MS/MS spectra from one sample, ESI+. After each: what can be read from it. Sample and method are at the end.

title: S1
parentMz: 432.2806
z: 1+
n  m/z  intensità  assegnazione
1  87.0442  5  C4H7O2+
2  89.0598  100  C4H9O2+ from *CCOCCO
3  133.0859  62  C6H13O3+ from *CCOCCOCCO
4  177.1124  17  C8H17O4+ from *CCOCCOCCOCCO
5  415.2527  10  C18H39O10+ (NH3 lost)
Call: [M+NH4]+ of C18H38O10, probably Nonaethylene glycol, OCCOCCOCCOCCOCCOCCOCCOCCOCCO. Likely class: Organooxygen compounds. (p = 0.88). tR 2.6 min.
Possible structures for C18H38O10 [M+NH4]+ (probability): Nonaethylene glycol, OCCOCCOCCOCCOCCOCCOCCOCCOCCO (0.88); none of these (0.12)

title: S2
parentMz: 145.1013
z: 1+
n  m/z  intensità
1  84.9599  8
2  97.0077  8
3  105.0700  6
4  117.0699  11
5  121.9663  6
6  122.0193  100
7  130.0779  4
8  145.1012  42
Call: Composition C11H13+; not identified further. May be an in-source fragment. Some main peaks are unassigned, so the spectrum may be mixed. tR 2.7 min.

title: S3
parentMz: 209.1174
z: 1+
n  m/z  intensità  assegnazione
1  67.0546  11  C5H7+
2  79.0543  9  C6H7+
3  81.0701  6  C6H9+
4  93.0700  12  C7H9+
5  107.0857  13  C8H11+
6  119.0854  11  C9H11+ (C3H6O3 lost)
7  121.1012  45  C9H13+ (C3H4O3 lost)
8  131.0856  42  C10H11+ (C2H6O3 lost)
9  135.1169  36  C10H15+ (C2H2O3 lost)
10  145.1012  64  C11H13+ (CH2O2 + H2O lost)
11  147.0805  7  C10H11O+ (C2H6O2 lost)
12  149.0962  100  C10H13O+ (C2H4O2 lost)
13  163.1119  69  C11H15O+ (CH2O2 lost)
14  164.1151  6
15  167.1067  23  C10H15O2+ (C2H2O lost)
16  173.0959  6  C12H13O+ (2 H2O lost)
17  191.1067  56  C12H15O2+ (H2O lost)
18  209.1171  44  precursor
Call: Tentatively 12-hydroxyjasmonic acid, O=C(O)CC1CCC(=O)C1CC=CCCO or a related isomer (C12H18O4, [M+H-H2O]+). (p = 0.63). tR 2.7 min.
Possible structures for C12H18O4 [M+H-H2O]+ (probability): 12-hydroxyjasmonic acid, O=C(O)CC1CCC(=O)C1CC=CCCO (0.22); 4'-hydroxyjasmonic acid, CC(O)C=CCC1C(=O)CCC1CC(=O)O (0.06); none of these (0.72)

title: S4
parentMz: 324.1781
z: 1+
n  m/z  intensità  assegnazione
1  55.0547  3  C4H7+
2  66.8841  2
3  70.0653  2  C4H8N+
4  83.0493  2  C5H7O+
5  84.0808  3  C5H10N+
6  101.0598  6  C5H9O2+
7  137.0826  2  C8H11NO+•
8  181.0972  12
9  194.1530  2  C12H20NO+
10  205.1332  2
11  206.1175  3  C12H16NO2+
12  207.1386  2  C13H19O2+
13  224.1264  4  C10H19NNaO3+
14  239.0954  3
15  306.1681  10  C15H25NNaO4+ (H2O lost)
16  324.1782  100  precursor
Call: Ion formula probably C15H27NNaO5+. This scan alone may not settle the call. (p = 0.78). tR 2.7 min.

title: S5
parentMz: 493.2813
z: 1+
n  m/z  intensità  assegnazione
1  84.0809  12  C5H10N+
2  98.0966  22  C6H12N+
3  100.0757  13  C5H10NO+
4  112.1122  16  C7H14N+
5  119.0488  5  C8H7O+
6  120.0570  6  C8H8O+•
7  129.1381  11  C7H17N2+
8  155.1180  41  C8H15N2O+
9  198.1600  6  C10H20N3O+
10  212.1755  7  C11H22N3O+
11  214.1925  5
12  229.2031  14  C11H25N4O+
13  240.1705  13  C12H22N3O2+
14  251.0708  27  C16H11O3+
15  265.0854  41  C17H13O3+
16  348.1613  6  C25H20N2+•
17  464.2533  16  C27H34N3O4+ (CH3N lost)
18  493.2813  100  precursor
Call: Tentatively O=C1C2c3cc(ccc3OC2c2ccc(O)cc2)C2CC(O)=NCCCN1CCCCNCCCN2 or a related isomer (C28H36N4O4, [M+H]+). (p = 0.51). tR 2.6 min.
Possible structures for C28H36N4O4 [M+H]+ (probability): O=C1C2c3cc(ccc3OC2c2ccc(O)cc2)C2CC(O)=NCCCN1CCCCNCCCN2 (0.35); O=C1CC2NCCCNCCCCN(CCCN1)C(=O)C=Cc1ccc(O)c(c1)Oc1ccc2cc1 (0.12); O=C1CC2NCCCNCCCCN(CCCN1)C(=O)C1c3c(cccc32)OC1c1ccc(O)cc1 (0.11); O=C1CC2NCCCCNCCCN(CCCN1)C(=O)C1c3cc2ccc3OC1c1ccc(O)cc1 (0.06); none of these (0.36)

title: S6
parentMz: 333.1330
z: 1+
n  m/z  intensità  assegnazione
1  82.0654  16
2  83.0493  56  C5H7O+
3  84.0446  23
4  85.0285  43  C4H5O2+
5  110.0602  32
6  111.0441  73  C6H7O2+
7  123.0440  51  C7H7O2+
8  126.0551  19
9  128.0706  46
10  144.0655  36
11  149.0598  100  C9H9O2+
12  187.0757  38  C12H11O2+
13  205.0865  16  C12H13O3+
14  254.1019  25
15  272.1132  44
16  279.1016  47  C18H15O3+ (3 H2O lost)
17  297.1120  73  C18H17O4+ (2 H2O lost)
18  314.1227  17
Call: Ion formula probably C18H21O6+. (p = 0.69). tR 2.7 min.

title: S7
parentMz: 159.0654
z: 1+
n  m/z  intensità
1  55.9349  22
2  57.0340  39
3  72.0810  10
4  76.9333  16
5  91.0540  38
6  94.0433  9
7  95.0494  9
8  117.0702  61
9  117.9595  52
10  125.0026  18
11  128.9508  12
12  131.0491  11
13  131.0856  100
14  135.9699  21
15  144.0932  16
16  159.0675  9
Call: Ion formula probably C7H11O4+. This scan alone may not settle the call. tR 2.7 min.

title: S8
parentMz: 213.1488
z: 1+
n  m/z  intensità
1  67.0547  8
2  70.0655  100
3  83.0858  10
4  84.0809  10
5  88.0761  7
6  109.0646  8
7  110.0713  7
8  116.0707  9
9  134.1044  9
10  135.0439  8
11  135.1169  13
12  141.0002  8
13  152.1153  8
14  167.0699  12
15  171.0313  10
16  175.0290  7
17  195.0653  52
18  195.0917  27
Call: Small ions: 135.1169 C10H15+, 83.0858 C6H11+, 67.0547 C5H7+. No confident formula. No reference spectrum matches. tR 2.7 min.

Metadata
Source: Mus musculus
MS platform: Q Exactive
Study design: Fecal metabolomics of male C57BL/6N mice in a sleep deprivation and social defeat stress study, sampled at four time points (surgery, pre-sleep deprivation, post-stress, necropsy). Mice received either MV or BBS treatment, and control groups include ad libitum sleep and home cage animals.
Extract: methanol-water (1:1)
Latitude and longitude as deposited: 42.06 N, 87.67 W
Strain: C57BL/6N
Method: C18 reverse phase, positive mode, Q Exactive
Sleep: sleep deprivation
Material: stool
Treatment: MV
Time: surgery
Data set: ONR Primary - Stool
